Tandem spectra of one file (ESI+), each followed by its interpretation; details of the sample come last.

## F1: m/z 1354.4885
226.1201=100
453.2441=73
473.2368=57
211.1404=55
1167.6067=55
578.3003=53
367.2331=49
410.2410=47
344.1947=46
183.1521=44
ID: No formula scored well. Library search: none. RT 315 s.

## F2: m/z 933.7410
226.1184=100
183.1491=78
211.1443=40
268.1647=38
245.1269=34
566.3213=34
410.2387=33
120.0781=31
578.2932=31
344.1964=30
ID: No formula scored well. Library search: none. RT 292 s.

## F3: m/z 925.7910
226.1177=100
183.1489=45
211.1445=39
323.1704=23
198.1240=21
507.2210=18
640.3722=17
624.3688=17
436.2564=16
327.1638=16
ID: No formula scored well. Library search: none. RT 301 s.

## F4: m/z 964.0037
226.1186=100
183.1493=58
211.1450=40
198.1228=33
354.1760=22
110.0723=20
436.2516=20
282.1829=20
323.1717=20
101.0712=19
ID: Small ions: 101.0712 C4H9N2O+. No formula scored well. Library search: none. RT 309 s.

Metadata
Species: Homo sapiens
MS platform: maXis
Sample: material: breast milk; method: positive ESI, C18 RP-UPLC, maXis Impact, 5 uL injection; clinical group: healthy; extract: methanol-water (4:1)
